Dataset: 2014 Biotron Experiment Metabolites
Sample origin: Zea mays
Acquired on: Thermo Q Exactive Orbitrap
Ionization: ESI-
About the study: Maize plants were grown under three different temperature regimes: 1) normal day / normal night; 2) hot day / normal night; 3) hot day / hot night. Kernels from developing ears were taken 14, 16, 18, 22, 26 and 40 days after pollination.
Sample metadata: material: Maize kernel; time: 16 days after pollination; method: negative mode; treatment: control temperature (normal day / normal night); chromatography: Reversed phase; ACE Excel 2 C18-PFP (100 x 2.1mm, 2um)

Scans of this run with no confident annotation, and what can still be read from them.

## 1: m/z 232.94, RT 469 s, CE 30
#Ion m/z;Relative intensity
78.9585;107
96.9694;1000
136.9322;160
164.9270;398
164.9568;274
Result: Likely inorganic or metal-containing ion. Estimated probability 0.80.

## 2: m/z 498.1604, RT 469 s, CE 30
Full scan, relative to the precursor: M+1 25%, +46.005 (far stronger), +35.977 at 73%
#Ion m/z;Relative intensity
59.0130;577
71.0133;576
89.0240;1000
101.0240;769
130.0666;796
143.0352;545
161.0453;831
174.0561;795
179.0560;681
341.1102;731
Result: By mass alone: 161.0453 C6H9O5-, 143.0352 C6H7O4-, 101.0240 C4H5O3-, 89.0240 C3H5O3-, 71.0133 C3H3O2-. Often a marker: 161.0453 (hexose fragment), 89.0240 (lactate); isomers are possible. No formula scored well. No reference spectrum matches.

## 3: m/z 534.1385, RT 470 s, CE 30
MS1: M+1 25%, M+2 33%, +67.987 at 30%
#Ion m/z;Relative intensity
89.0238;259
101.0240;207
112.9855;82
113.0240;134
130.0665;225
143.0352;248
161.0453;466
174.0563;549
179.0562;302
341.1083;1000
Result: By mass alone: 161.0453 C6H9O5-, 143.0352 C6H7O4-, 113.0240 C5H5O3-, 101.0240 C4H5O3-, 89.0238 C3H5O3-. Often a marker: 161.0453 (hexose fragment), 89.0238 (lactate); isomers are possible. No formula scored well. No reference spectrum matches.

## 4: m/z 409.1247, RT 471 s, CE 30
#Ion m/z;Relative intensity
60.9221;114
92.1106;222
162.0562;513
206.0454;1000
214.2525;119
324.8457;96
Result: No formula scored well. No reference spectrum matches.

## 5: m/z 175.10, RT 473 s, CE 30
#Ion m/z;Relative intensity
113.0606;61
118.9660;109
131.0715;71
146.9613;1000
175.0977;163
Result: No formula scored well. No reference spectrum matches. The spectrum may be mixed.

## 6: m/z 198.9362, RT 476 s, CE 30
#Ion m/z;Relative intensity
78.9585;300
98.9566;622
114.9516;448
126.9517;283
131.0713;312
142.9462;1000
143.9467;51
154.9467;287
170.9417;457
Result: Likely inorganic or metal-containing ion. Estimated probability 0.80.

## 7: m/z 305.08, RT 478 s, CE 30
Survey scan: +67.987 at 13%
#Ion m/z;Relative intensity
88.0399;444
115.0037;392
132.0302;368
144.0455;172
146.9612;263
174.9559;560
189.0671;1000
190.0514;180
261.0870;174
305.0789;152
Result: By mass alone: 115.0037 C4H3O4-, 88.0399 C3H6NO2-. No formula scored well. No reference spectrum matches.

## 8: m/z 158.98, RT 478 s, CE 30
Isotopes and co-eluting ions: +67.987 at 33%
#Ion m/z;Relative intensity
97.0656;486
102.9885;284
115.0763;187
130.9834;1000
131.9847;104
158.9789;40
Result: No formula scored well. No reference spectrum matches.

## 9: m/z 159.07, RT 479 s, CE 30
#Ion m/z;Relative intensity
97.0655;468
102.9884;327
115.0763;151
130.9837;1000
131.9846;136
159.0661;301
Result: By mass alone: 97.0655 C6H9O-. No formula scored well. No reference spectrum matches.

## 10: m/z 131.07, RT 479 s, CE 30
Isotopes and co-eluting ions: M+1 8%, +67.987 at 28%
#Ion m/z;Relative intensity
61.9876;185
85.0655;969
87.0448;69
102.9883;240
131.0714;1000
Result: By mass alone: 87.0448 C4H7O2-, 85.0655 C5H9O-. No formula scored well. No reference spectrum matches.

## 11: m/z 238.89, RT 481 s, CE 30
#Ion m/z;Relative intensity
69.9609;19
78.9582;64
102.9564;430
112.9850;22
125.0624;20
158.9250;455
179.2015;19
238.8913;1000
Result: Likely inorganic or metal-containing ion. Estimated probability 0.80.

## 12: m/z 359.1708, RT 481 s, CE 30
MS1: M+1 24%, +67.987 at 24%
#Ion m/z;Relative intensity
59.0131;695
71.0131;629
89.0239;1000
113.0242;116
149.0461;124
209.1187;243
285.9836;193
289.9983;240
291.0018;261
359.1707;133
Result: By mass alone: 149.0461 C6H5N4O-, 113.0242 C5H5O3-, 89.0239 C3H5O3-. Often a marker: 89.0239 (lactate); isomers are possible. No formula scored well. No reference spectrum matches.

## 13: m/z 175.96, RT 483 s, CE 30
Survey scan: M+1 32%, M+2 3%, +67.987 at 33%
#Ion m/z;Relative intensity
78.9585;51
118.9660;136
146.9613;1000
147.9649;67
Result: Likely inorganic or metal-containing ion. Estimated probability 0.80.

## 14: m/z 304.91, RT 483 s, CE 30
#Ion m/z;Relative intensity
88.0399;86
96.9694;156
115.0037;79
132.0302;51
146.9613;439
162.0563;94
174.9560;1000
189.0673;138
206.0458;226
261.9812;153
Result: By mass alone: 88.0399 C3H6NO2-. No formula scored well. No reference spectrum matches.

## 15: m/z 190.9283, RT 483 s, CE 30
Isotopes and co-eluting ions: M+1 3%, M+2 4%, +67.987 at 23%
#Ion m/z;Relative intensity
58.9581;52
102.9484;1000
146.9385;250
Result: Likely inorganic or metal-containing ion. Estimated probability 0.80.

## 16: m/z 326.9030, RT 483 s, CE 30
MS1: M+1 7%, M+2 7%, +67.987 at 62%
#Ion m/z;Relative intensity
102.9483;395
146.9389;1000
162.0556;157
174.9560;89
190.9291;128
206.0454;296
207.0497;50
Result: Likely inorganic or metal-containing ion. Estimated probability 0.80.

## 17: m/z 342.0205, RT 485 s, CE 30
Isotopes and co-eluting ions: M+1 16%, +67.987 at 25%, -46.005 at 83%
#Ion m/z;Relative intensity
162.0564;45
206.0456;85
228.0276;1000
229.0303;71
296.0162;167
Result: No formula scored well. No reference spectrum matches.

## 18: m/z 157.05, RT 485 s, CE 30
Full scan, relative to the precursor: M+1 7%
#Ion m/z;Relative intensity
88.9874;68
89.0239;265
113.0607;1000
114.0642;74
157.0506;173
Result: By mass alone: 113.0607 C6H9O2-, 89.0239 C3H5O3-. Often a marker: 89.0239 (lactate); isomers are possible. No formula scored well. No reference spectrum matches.

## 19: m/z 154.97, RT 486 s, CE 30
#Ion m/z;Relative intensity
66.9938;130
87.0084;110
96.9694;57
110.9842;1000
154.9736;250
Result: Likely inorganic or metal-containing ion. Estimated probability 0.80.

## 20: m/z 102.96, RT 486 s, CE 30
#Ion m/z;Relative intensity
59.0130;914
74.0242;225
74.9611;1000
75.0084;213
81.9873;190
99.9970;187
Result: No formula scored well. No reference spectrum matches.

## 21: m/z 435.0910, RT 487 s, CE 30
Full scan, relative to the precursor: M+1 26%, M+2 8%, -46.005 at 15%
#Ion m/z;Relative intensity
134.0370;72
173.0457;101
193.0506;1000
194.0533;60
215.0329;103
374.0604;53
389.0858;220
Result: By mass alone: 173.0457 C7H9O5-. No formula scored well. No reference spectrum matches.

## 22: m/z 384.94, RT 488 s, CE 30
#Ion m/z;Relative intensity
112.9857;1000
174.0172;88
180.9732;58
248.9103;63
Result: Likely inorganic or metal-containing ion. Estimated probability 0.80.

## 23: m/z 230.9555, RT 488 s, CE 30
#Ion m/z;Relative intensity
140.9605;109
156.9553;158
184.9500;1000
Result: Likely inorganic or metal-containing ion. Estimated probability 0.80.

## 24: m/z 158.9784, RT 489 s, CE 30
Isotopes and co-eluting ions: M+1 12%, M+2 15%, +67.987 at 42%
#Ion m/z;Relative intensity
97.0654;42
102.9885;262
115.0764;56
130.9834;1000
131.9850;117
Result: Likely magnesium adduct ion: MgC3H3O6-. Estimated probability 0.86.

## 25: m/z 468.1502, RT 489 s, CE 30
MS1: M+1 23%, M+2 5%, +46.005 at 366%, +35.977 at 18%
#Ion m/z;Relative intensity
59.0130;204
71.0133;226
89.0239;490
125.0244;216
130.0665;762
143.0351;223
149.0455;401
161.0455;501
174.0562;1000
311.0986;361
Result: By mass alone: 161.0455 C6H9O5-, 149.0455 C5H9O5-, 143.0351 C6H7O4-, 130.0665 C9H8N-, 125.0244 C6H5O3-, 89.0239 C3H5O3-, 71.0133 C3H3O2-. Often a marker: 161.0455 (hexose fragment), 89.0239 (lactate); isomers are possible. No formula scored well. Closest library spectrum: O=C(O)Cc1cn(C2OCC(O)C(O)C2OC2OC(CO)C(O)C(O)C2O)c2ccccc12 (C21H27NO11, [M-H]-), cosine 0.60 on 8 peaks; too weak to name it.

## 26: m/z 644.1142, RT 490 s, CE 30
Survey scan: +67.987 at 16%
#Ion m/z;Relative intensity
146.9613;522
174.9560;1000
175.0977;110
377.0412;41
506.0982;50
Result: Likely inorganic or metal-containing ion. Estimated probability 0.80.

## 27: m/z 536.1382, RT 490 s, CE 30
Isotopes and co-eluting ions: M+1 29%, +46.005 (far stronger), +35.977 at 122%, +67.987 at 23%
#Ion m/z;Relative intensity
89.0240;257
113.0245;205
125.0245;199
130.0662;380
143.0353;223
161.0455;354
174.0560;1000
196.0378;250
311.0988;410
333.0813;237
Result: By mass alone: 161.0455 C6H9O5-, 130.0662 C9H8N-, 125.0245 C6H5O3-, 113.0245 C5H5O3-, 89.0240 C3H5O3-. Often a marker: 161.0455 (hexose fragment), 113.0245 (hexuronic acid or hexose fragment), 89.0240 (lactate); isomers are possible. No formula scored well. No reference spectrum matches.

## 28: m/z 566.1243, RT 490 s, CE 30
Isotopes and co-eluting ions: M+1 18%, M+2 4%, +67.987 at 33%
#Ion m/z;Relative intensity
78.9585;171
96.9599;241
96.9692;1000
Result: No formula scored well. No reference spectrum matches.

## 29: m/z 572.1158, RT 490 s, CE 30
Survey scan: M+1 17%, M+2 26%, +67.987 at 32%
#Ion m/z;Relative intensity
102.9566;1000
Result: Likely inorganic or metal-containing ion. Estimated probability 0.65.

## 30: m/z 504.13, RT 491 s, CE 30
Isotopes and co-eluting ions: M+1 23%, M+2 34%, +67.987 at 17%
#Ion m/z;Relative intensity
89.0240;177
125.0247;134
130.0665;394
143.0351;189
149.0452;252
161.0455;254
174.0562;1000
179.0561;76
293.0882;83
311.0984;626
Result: By mass alone: 161.0455 C6H9O5-, 149.0452 C5H9O5-, 143.0351 C6H7O4-, 125.0247 C6H5O3-, 89.0240 C3H5O3-. Often a marker: 161.0455 (hexose fragment), 89.0240 (lactate); isomers are possible. No formula scored well. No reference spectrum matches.

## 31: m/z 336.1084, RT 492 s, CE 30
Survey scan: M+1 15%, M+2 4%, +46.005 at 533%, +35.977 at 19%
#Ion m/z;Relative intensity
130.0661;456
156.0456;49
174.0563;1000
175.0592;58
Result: By mass alone: 130.0661 C9H8N-. No formula scored well. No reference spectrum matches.

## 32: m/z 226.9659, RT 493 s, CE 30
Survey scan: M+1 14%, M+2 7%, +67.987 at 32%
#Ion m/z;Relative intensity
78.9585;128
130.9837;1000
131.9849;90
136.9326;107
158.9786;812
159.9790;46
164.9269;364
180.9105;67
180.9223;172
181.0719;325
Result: Likely inorganic or metal-containing ion. Estimated probability 0.80.

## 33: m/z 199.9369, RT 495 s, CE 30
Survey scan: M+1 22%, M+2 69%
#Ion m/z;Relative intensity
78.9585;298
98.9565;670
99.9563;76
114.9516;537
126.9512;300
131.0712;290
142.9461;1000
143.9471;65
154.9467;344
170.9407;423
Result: Likely inorganic or metal-containing ion. Estimated probability 0.65.

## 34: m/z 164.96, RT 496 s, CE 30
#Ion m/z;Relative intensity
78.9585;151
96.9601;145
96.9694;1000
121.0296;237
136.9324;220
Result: Likely inorganic or metal-containing ion. Estimated probability 0.80.
